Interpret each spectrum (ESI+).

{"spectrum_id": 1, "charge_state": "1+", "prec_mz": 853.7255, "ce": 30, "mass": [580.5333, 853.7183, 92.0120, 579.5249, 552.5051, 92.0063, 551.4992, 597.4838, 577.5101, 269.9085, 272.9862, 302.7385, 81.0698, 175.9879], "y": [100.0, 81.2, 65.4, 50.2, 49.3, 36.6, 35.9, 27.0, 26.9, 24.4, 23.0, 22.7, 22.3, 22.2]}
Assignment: Ion formula probably C53H98NaO6+. Another ion of the same compound would help confirm this. Much of the strong signal is not assigned to this ion. The spectrum may be mixed. Eluted at 1.1 min.

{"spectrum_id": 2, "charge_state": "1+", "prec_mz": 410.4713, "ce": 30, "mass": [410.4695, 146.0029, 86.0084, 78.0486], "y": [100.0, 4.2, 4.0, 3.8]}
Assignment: Ion formula probably C28H60N+. Eluted at 12.2 min.

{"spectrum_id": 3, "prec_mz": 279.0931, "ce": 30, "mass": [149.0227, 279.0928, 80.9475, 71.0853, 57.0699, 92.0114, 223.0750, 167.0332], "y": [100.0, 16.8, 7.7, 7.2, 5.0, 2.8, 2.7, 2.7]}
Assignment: Ion formula probably C18H16OP+. The call may need more than this one scan. Much of the strong signal is not assigned to this ion. The spectrum may be mixed. Eluted at 6.5 min.

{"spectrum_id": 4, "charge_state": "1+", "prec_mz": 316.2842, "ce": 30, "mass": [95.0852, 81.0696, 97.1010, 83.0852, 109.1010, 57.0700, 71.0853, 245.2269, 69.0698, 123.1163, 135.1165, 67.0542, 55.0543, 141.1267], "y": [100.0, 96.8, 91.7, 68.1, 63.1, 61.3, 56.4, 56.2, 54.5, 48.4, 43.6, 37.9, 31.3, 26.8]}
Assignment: C18H38NO3+; most likely C18H34O3 as [M+NH4]+. No structure assigned. Eluted at 3.2 min.
Ranked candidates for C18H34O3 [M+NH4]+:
FA 18:1+1O, CCCCCCCCC1OC1CCCCCCCC(=O)O: 30%
10-Oxooctadecanoic acid, CCCCCCCCC(=O)CCCCCCCCC(=O)O: 9%
none of these: 61%
Assigned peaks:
m/z 141.1267 C9H17O+
m/z 135.1165 C10H15+
m/z 123.1163 C9H15+
m/z 109.1010 C8H13+
m/z 97.1010 C7H13+
m/z 95.0852 C7H11+
m/z 83.0852 C6H11+
m/z 81.0696 C6H9+
m/z 71.0853 C5H11+
m/z 69.0698 C5H9+
m/z 67.0542 C5H7+
m/z 57.0700 C4H9+
m/z 55.0543 C4H7+

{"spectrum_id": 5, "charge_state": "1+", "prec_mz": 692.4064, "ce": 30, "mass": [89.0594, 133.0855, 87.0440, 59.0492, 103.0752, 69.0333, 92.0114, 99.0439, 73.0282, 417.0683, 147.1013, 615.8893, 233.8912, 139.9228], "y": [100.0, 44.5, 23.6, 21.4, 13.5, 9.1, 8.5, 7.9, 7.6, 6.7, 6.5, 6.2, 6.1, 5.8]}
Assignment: Candidate ion formulas, none certain: C30H62NO16+, score 0.61. If right, neutral C30H58O16, [M+NH4]+. Under C30H62NO16+: peaks explained: 147.1013 C7H15O3+, 133.0855 C6H13O3+, 103.0752 C5H11O2+, 99.0439 C5H7O2+, 89.0594 C4H9O2+, 87.0440 C4H7O2+, 73.0282 C3H5O2+, 69.0333 C4H5O+, 59.0492 C3H7O+. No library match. The spectrum may be mixed. Eluted at 2.5 min.

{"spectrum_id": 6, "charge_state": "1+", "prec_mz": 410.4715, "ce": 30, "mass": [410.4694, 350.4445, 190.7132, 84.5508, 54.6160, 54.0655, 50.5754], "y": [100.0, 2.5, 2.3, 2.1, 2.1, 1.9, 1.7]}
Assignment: Composition C28H60N+; not identified further. This scan alone may not settle the call. Eluted at 11.6 min.

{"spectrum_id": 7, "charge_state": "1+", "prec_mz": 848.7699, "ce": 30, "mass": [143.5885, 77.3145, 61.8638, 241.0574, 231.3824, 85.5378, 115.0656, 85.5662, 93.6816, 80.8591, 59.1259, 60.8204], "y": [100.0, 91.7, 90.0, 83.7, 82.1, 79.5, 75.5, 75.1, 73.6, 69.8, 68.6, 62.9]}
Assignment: Ion formula probably C53H102NO6+. This scan alone may not settle the call. Much of the strong signal is not assigned to this ion. Eluted at 1.6 min.

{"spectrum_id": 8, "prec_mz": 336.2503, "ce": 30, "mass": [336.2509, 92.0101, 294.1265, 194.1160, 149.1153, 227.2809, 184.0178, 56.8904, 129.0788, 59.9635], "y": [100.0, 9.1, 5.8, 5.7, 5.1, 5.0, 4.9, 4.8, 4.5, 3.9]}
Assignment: Tentatively N-palmitoylglycine, CCCCCCCCCCCCCCCC(=O)NCC(=O)O or a related isomer (C18H35NO3, [M+Na]+). Eluted at 3.2 min.

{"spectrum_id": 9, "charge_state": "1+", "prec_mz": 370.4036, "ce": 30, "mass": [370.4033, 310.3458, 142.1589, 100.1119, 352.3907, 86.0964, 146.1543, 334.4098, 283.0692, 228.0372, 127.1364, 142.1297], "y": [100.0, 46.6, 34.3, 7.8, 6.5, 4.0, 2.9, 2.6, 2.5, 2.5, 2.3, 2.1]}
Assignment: C24H52NO+; most likely C24H51NO as [M+H]+. No structure assigned. Eluted at 11.1 min.
Ranked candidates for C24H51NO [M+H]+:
N,N-dibutylhexadecan-1-amine oxide, CCCCCCCCCCCCCCCC[N+]([O-])(CCCC)CCCC: 47%
none of these: 53%
Assigned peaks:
m/z 370.4033 C24H52NO+ precursor
m/z 310.3458 C21H44N+ loss of C3H8O
m/z 146.1543 C8H20NO+
m/z 142.1589 C9H20N+
m/z 100.1119 C6H14N+
m/z 86.0964 C5H12N+

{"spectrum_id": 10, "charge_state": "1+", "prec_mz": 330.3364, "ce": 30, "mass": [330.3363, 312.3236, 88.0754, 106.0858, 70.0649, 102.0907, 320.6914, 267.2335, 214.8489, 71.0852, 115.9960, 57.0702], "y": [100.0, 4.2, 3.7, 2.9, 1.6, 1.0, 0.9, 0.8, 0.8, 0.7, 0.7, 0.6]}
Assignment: Composition C20H44NO2+; not identified further. Eluted at 5.0 min.
Assigned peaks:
m/z 330.3363 C20H44NO2+ precursor
m/z 71.0852 C5H11+
m/z 57.0702 C4H9+

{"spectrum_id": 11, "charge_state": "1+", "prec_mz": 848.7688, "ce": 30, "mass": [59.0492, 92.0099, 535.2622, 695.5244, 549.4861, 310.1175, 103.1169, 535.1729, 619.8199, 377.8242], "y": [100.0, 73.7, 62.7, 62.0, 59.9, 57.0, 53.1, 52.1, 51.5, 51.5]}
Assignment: C53H102NO6+; most likely C53H98O6 as [M+NH4]+. No structure assigned. Much of the strong signal is not assigned to this ion. Eluted at 2.9 min.

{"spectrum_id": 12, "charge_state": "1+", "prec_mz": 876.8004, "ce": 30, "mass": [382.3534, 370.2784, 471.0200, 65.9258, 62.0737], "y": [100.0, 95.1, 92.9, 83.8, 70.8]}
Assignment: Ion formula probably C55H106NO6+. Much of the strong signal is not assigned to this ion. Eluted at 2.9 min.

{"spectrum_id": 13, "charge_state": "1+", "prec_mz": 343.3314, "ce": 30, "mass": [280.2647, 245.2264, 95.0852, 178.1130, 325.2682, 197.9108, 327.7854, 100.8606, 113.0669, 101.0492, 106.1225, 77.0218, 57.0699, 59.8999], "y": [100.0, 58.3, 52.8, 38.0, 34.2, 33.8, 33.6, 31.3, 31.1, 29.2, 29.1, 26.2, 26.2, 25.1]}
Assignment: Ion formula probably C20H43N2O2+. This scan alone may not settle the call. Much of the strong signal is not assigned to this ion. Eluted at 4.0 min.

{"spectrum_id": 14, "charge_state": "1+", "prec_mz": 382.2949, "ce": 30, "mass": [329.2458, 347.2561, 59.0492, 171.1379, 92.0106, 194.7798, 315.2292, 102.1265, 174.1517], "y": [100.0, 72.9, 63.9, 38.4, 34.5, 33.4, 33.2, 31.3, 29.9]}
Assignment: Ion formula probably C22H40NO4+. Eluted at 3.0 min.
Assigned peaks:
m/z 347.2561 C22H35O3+ loss of H2O + NH3
m/z 329.2458 C22H33O2+ loss of 2 H2O + NH3
m/z 171.1379 C10H19O2+
m/z 59.0492 C3H7O+

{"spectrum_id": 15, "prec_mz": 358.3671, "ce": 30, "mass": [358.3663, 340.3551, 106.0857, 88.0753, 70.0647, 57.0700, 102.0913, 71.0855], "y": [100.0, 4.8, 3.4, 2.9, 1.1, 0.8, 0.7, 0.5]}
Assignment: Composition C22H48NO2+; not identified further. Eluted at 8.8 min.
Assigned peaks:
m/z 358.3663 C22H48NO2+ precursor
m/z 71.0855 C5H11+
m/z 57.0700 C4H9+

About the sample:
Organism: Mus musculus
Acquired on: Thermo Q Exactive Orbitrap
Sample: dose: 100 uM; strain: 3T3-L1; material: differentiated adipocytes (cultured cells); treatment: odd-chain fatty acid mix (FA 15:0, FA 17:0); time: 96 h; genotype: wild type
Title: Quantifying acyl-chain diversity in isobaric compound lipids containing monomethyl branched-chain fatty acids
